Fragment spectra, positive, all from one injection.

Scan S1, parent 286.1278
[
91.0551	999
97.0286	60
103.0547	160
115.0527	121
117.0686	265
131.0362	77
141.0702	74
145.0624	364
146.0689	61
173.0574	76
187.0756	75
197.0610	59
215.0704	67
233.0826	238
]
Likely formula C13H16O6 ([M+NH4]+, ion C13H20NO6+). RT = 0.9 min.
Candidates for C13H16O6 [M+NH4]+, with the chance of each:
  4-hydroxy-5-(1,2,3-trihydroxy-3-phenylpropyl)oxolan-2-one, O=C1CC(O)C(C(O)C(O)C(O)c2ccccc2)O1 (0.28)
  none of these (0.72)
Fragment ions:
  91.0551: C7H7+
  97.0286: C5H5O2+
  103.0547: C8H7+
  115.0527: C9H7+
  117.0686: C9H9+
  141.0702: C11H9+
  187.0756: C12H11O2+ loss of CH9NO4
  197.0610: C13H9O2+ loss of H11NO4
  215.0704: C13H11O3+ loss of H9NO3
  233.0826: C13H13O4+ loss of 2 H2O + NH3

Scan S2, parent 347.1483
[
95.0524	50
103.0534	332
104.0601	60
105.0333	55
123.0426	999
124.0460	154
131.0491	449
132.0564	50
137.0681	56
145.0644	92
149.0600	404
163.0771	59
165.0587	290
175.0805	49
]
[M+H]+ of C19H22O6; a weak lead is Hirsutanonol, O=C(CCc1ccc(O)c(O)c1)CC(O)CCc1ccc(O)c(O)c1 or something close to it. Class: Diarylheptanoids. RT = 2.2 min.
Candidates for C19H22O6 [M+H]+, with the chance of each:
  Hirsutanonol, O=C(CCc1ccc(O)c(O)c1)CC(O)CCc1ccc(O)c(O)c1 (0.38)
  1,7-bis(3,4-dihydroxyphenyl)-6-hydroxyheptan-3-one, O=C(CCc1ccc(O)c(O)c1)CCC(O)Cc1ccc(O)c(O)c1 (0.10)
  none of these (0.52)
Fragment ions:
  103.0534: C8H7+
  105.0333: C7H5O+
  123.0426: C7H7O2+
  131.0491: C9H7O+
  145.0644: C10H9O+
  149.0600: C9H9O2+
  163.0771: C10H11O2+

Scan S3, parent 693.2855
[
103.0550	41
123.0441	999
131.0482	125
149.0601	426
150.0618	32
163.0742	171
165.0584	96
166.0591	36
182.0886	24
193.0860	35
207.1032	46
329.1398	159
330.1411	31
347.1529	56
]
Best ion formula, uncertain: C38H45O12+. Another ion of the same compound would help confirm this. RT = 2.2 min.
Fragment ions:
  103.0550: C8H7+
  123.0441: C7H7O2+
  131.0482: C9H7O+
  149.0601: C9H9O2+
  163.0742: C10H11O2+
  207.1032: C12H15O3+
  329.1398: C19H21O5+

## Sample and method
MS platform: Maxis II HD Bruker q-TOF
Preparation in this study: Pooled pure compounds per plate column, analysed by LC-ESI-MS/MS on a Maxis II HD Bruker q-TOF in positive mode with one LC method.
Sample metadata: run type: standard; material: 4-hydroxy-5-(1,2,3-trihydroxy-3-phenylpropyl)oxolan-2-one
Dataset: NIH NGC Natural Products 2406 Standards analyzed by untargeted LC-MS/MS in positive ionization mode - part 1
Tags: Natural Products, NIH, Standards, Spectral libraries, Pure compounds
Accession: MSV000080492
